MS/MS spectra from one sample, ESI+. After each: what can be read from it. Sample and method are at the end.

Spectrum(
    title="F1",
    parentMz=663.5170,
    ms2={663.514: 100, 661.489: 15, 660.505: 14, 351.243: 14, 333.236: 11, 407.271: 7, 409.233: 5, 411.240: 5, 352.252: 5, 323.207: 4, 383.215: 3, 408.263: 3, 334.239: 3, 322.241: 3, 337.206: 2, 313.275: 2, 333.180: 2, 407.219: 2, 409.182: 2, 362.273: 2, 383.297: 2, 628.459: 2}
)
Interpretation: Best ion formula, uncertain: C38H72NaO7+. This scan alone may not settle the call. Elutes at 9.2 min.

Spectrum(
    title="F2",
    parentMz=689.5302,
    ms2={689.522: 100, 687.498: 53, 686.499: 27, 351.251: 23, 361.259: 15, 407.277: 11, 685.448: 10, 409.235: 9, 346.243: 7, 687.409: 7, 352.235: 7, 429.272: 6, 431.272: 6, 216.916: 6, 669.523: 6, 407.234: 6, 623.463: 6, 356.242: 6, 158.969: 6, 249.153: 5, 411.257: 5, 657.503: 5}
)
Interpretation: Neutral losses: HF to 669.523, CH4O to 657.503. Elutes at 9.2 min.

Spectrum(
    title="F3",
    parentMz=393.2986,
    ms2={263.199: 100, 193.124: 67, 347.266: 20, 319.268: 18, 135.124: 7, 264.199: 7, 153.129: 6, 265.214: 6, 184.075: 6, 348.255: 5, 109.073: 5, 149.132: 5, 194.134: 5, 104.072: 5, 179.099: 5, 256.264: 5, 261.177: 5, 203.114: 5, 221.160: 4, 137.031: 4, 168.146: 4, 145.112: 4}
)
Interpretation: Fragments: 319.268 C21H35O2+, 265.214 C17H29O2+, 263.199 C17H27O2+, 193.124 C12H17O2+, 153.129 C10H17O+, 149.132 C11H17+. Best ion formula, uncertain: C24H41O4+. Estimated probability 0.53. Elutes at 8.1 min.

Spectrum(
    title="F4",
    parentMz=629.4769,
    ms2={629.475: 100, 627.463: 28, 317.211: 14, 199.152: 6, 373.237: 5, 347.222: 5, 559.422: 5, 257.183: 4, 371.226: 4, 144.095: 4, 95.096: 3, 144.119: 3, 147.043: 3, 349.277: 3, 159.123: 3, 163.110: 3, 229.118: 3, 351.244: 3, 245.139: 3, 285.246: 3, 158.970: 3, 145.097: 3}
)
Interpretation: Best ion formula, uncertain: C37H66NaO6+. This scan alone may not settle the call. Elutes at 9.1 min.

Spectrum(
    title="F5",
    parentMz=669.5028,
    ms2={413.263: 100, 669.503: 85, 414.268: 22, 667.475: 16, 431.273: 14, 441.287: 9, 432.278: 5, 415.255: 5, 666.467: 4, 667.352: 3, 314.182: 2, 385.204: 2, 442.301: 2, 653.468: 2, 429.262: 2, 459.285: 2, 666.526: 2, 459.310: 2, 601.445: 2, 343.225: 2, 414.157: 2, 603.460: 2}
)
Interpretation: Formula candidates: C35H70N2NaO8+ 0.09. Elutes at 8.8 min.

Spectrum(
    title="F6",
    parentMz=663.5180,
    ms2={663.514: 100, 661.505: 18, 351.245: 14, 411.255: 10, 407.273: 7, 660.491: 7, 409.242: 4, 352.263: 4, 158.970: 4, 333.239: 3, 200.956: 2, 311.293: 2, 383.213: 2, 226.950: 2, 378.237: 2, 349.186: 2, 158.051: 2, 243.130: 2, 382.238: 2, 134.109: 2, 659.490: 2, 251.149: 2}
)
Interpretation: Best ion formula, uncertain: C38H72NaO7+. This scan alone may not settle the call. Elutes at 9.2 min.

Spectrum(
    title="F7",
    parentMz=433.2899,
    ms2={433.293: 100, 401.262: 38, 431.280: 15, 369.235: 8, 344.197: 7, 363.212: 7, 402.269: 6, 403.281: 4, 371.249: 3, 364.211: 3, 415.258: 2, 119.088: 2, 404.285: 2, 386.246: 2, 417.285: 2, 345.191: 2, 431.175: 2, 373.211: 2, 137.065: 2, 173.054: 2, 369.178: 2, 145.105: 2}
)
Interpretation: Neutral losses: CH2O to 403.281, CH4O to 401.262. Elutes at 7.4 min.

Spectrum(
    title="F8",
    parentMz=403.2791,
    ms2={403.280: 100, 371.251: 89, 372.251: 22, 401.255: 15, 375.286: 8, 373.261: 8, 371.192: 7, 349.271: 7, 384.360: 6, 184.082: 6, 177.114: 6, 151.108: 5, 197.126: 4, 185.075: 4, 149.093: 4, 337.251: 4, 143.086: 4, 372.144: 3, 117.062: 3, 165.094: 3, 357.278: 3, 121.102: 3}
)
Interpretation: Formula candidates: C20H39N2O6+ 0.41. Elutes at 7.9 min.

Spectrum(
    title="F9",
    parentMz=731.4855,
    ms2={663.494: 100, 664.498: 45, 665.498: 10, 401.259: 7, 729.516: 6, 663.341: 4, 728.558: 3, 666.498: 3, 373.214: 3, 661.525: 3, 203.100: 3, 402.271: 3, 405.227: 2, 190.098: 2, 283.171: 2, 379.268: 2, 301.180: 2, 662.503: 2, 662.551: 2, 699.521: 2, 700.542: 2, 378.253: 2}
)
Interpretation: Formula candidates: C39H72O10P+ 0.15. Elutes at 9.6 min.

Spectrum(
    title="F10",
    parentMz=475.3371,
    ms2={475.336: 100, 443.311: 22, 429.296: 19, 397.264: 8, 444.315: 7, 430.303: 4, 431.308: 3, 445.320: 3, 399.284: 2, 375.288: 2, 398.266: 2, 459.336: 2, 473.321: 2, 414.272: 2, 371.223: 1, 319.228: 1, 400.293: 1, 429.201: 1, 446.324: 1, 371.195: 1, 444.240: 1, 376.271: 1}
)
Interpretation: Neutral losses: CH4O to 443.311, C2H6O to 429.296. Elutes at 8.1 min.

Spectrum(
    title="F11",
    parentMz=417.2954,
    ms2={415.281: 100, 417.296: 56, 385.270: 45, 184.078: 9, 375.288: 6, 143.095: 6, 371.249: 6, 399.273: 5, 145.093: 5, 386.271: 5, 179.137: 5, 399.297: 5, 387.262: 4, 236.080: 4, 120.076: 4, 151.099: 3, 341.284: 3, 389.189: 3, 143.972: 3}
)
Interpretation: Neutral losses: CH4O to 385.270. Formula candidates: C21H41N2O6+ 0.12. Elutes at 8.1 min.

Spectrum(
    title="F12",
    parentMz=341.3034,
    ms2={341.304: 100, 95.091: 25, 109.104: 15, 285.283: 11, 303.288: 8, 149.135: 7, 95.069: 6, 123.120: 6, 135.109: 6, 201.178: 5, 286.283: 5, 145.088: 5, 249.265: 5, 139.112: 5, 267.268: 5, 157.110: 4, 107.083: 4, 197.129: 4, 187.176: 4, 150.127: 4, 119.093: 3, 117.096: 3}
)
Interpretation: Best ion formula, uncertain: C21H41O3+. This scan alone may not settle the call. Elutes at 7.6 min.

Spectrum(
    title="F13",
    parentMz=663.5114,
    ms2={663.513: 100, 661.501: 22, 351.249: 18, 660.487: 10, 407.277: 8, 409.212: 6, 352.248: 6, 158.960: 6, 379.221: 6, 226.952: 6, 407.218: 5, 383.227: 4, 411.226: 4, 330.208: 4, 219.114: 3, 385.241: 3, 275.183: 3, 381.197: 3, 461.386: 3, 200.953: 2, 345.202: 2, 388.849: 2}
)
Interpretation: Best ion formula, uncertain: C38H72NaO7+. This scan alone may not settle the call. Elutes at 9.1 min.

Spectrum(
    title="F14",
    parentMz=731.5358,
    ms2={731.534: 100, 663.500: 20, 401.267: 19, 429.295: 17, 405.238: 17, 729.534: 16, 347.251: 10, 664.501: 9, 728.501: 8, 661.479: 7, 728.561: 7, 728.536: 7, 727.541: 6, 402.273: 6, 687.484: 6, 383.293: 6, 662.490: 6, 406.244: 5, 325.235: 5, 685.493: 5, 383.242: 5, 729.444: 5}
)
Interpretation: Neutral losses: C2H6O to 685.493. A weak lead: PE 34:3, C39H72NO8P, [M+NH4]+. This ion alone may not settle the call. Estimated probability 0.64. Elutes at 9.4 min.

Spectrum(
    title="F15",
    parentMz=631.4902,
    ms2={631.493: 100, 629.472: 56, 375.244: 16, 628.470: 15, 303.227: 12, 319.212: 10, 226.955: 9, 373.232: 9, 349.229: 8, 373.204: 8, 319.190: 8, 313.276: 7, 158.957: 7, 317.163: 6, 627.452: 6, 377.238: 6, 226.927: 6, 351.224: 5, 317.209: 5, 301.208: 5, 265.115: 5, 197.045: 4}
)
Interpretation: Ion formula C37H68NaO6+; adduct and structure open. This scan alone may not settle the call. Elutes at 9.0 min.

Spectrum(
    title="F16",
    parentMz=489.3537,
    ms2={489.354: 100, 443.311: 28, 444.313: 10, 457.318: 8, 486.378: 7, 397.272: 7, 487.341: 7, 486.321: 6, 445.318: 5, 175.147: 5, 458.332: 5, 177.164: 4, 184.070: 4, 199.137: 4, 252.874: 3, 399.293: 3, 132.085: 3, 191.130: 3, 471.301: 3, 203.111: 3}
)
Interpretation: Neutral losses: C2H6O to 443.311. Best ion formula, uncertain: C28H50NaO5+. This scan alone may not settle the call. Elutes at 8.3 min.

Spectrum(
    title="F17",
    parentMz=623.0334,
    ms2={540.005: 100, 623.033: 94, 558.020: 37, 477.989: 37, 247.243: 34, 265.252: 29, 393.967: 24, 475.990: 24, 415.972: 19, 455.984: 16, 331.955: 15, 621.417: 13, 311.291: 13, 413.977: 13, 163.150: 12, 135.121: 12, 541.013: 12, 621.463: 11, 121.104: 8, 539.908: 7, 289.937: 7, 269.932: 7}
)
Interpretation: By mass alone: 163.150 C12H19+. Elutes at 8.5 min.

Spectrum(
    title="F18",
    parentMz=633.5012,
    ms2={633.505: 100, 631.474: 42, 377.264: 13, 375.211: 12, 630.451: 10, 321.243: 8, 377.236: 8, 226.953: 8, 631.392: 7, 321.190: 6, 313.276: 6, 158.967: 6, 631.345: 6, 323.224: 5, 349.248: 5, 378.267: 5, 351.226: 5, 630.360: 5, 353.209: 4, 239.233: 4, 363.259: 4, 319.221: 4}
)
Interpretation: Best ion formula, uncertain: C37H70NaO6+. This scan alone may not settle the call. Elutes at 9.2 min.

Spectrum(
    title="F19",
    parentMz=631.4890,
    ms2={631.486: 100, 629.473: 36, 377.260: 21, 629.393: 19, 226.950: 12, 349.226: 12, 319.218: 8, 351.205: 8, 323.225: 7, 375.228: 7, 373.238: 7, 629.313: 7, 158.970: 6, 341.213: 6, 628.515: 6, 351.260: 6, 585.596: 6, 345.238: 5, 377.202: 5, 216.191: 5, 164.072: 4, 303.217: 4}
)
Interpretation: Ion formula C37H68NaO6+; adduct and structure open. This scan alone may not settle the call. Elutes at 9.3 min.

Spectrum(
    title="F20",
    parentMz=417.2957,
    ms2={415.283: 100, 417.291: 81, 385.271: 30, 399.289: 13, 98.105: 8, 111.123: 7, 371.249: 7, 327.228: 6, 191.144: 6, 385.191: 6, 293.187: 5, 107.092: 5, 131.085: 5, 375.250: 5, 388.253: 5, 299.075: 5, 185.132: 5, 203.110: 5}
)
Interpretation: Neutral losses: H2O to 399.289, CH4O to 385.271. Elutes at 8.1 min.

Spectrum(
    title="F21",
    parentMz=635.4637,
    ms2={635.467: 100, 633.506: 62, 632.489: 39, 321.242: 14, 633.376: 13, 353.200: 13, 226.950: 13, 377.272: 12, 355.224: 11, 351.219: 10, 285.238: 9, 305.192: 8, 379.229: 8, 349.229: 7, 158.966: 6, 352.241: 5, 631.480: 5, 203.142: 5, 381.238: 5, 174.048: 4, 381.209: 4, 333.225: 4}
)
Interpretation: Best ion formula, uncertain: C34H68O8P+. This scan alone may not settle the call. Elutes at 9.2 min.

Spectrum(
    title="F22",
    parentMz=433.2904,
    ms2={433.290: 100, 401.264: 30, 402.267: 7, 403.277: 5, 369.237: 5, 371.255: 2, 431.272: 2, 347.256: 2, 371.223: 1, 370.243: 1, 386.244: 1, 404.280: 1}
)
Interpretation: Neutral losses: CH4O to 401.264. Best ion formula, uncertain: C24H42NaO5+. May be an in-source fragment. Estimated probability 0.78. Elutes at 7.5 min.

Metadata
Source given for the study: animalia
MS platform: maXis
Preparation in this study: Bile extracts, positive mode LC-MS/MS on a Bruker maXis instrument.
Material: bile
Method: positive mode LC-MS/MS, maXis
Dataset: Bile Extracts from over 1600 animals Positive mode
Tags: Bile Acids, Animals, Bile Salts
